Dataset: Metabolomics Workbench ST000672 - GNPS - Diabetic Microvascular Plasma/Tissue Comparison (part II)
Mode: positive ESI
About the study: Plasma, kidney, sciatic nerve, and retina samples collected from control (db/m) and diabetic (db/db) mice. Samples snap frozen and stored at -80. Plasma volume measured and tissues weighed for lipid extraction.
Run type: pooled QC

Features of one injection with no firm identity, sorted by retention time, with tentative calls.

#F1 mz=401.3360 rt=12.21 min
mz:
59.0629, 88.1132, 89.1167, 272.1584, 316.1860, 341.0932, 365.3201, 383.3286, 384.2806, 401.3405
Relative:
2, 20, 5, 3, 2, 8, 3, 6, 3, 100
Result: Neutral losses: H2O to 383.3286. Small ions: 88.1132 C5H14N+.

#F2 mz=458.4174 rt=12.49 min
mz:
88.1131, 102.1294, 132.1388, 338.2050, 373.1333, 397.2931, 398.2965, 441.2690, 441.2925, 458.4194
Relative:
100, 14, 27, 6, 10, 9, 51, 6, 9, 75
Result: Small ions: 132.1388 C7H18NO+, 88.1131 C5H14N+.

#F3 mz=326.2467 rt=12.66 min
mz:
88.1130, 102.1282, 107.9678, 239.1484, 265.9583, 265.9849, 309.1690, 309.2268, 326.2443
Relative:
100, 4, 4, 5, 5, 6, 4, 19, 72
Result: Tentative formulas, best first: C22H32NO+ (32% of fragment height). Small ions: 88.1130 C5H14N+.

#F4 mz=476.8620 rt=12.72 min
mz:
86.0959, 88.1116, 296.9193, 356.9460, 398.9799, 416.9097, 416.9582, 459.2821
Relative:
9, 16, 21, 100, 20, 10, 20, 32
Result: Small ions: 88.1116 C5H14N+, 86.0959 C5H12N+.

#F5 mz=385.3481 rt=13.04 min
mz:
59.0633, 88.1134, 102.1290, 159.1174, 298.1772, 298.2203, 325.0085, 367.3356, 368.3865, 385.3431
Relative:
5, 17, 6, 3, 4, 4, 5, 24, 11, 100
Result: Small ions: 159.1174 C12H15+, 102.1290 C6H16N+, 88.1134 C5H14N+.

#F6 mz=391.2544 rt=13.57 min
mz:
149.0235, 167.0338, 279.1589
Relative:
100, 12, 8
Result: Tentative formulas, best first: C22H35N2O4+ (87% of fragment height).

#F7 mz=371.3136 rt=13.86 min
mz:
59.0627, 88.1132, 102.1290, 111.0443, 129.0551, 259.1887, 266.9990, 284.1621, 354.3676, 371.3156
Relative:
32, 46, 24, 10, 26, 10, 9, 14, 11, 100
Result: Small ions: 102.1290 C6H16N+, 88.1132 C5H14N+.

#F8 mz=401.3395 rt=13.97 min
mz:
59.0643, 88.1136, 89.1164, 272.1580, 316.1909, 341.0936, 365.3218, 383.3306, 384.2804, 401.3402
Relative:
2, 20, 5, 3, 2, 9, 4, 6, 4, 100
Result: Best ion formula, uncertain: C27H45O2+. This spectrum alone may not be enough to confirm it.

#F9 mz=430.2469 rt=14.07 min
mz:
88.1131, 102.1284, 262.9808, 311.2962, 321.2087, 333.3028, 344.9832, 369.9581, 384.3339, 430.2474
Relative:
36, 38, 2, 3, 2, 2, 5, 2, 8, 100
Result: Tentative formulas, best first: C27H32N3O2+ (41% of fragment height). Small ions: 102.1284 C6H16N+, 88.1131 C5H14N+.

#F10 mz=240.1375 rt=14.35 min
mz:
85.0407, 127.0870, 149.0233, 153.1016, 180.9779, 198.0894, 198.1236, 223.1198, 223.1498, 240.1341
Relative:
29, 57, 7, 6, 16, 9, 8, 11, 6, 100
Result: No confident match or formula.

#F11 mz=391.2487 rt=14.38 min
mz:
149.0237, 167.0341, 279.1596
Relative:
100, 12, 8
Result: Tentative formulas, best first: C23H35O5+ (87% of fragment height).

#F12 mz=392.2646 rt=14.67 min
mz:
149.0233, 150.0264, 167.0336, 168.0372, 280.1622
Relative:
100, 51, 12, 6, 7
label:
C8H5O3+, -, C8H7O4+, -, -
Result: Best ion formula, uncertain: C19H38NO7+. This spectrum alone may not be enough to confirm it. Confidence 0.53.

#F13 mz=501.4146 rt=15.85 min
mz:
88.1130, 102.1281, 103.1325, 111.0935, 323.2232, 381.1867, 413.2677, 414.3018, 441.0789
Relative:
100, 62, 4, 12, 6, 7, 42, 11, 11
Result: Small ions: 102.1281 C6H16N+, 88.1130 C5H14N+.

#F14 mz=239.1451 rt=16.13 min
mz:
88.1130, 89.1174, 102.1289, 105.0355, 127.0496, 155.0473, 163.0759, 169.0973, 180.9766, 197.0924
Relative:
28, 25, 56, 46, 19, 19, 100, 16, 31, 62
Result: Small ions: 102.1289 C6H16N+, 88.1130 C5H14N+.

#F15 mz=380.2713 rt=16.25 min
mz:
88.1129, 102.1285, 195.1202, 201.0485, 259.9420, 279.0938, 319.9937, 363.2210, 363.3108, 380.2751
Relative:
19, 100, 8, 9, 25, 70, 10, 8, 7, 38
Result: Small ions: 102.1285 C6H16N+, 88.1129 C5H14N+.
